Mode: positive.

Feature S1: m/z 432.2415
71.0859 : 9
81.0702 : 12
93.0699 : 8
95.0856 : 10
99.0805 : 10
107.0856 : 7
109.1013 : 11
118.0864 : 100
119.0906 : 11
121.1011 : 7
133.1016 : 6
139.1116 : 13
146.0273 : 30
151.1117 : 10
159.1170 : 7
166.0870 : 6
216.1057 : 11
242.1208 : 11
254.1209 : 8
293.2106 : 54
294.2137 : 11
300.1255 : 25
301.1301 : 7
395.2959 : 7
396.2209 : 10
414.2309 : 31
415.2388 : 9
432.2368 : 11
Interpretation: Tentative composition C21H38NO6S+. A better scan would help confirm this. Confidence 0.70. It comes off at 215 s.
Peak assignments: 71.0859 C5H11+ | 81.0702 C6H9+ | 93.0699 C7H9+ | 95.0856 C7H11+ | 99.0805 C6H11O+ | 107.0856 C8H11+ | 109.1013 C8H13+ | 118.0864 C5H12NO2+ | 121.1011 C9H13+ | 133.1016 C10H13+ | 139.1116 C9H15O+ | 146.0273 C5H8NO2S+ | 151.1117 C10H15O+ | 159.1170 C12H15+ | 166.0870 C9H12NO2+ | 216.1057 C10H18NO2S+ | 242.1208 C12H20NO2S+ | 254.1209 C13H20NO2S+ | 293.2106 C18H29O3+ | 300.1255 C14H22NO4S+ | 396.2209 C21H34NO4S+ | 414.2309 C21H36NO5S+

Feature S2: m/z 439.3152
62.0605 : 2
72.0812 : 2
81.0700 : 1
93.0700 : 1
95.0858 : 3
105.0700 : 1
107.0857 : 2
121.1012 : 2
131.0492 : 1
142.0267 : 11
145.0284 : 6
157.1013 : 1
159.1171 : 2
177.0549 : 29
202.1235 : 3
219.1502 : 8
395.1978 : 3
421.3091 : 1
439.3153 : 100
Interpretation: By mass alone: 159.1171 C12H15+, 121.1012 C9H13+, 107.0857 C8H11+, 95.0858 C7H11+, 72.0812 C4H10N+, 62.0605 C2H8NO+. It comes off at 220 s.

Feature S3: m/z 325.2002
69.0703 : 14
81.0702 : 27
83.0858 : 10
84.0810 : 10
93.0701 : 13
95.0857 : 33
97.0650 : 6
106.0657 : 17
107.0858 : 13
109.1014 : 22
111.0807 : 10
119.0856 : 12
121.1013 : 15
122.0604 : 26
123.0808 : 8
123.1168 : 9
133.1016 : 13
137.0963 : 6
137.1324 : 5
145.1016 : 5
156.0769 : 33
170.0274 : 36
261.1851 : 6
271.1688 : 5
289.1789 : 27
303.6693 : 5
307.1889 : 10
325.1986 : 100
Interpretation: Neutral losses: H2O to 307.1889, 2 H2O to 289.1789, 3 H2O to 271.1688, CH2O2 + H2O to 261.1851. By mass alone: 145.1016 C11H13+, 137.1324 C10H17+, 133.1016 C10H13+, 123.1168 C9H15+, 121.1013 C9H13+, 119.0856 C9H11+, 109.1014 C8H13+, 107.0858 C8H11+, 106.0657 C7H8N+, 95.0857 C7H11+, 93.0701 C7H9+, 84.0810 C5H10N+, 83.0858 C6H11+, 81.0702 C6H9+, 69.0703 C5H9+. Commonly read as 84.0810 (lysine or pipecolate immonium), though other structures fit. It comes off at 220 s.

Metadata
Organism or sample type: Mus musculus
Acquired on: Q Exactive
Study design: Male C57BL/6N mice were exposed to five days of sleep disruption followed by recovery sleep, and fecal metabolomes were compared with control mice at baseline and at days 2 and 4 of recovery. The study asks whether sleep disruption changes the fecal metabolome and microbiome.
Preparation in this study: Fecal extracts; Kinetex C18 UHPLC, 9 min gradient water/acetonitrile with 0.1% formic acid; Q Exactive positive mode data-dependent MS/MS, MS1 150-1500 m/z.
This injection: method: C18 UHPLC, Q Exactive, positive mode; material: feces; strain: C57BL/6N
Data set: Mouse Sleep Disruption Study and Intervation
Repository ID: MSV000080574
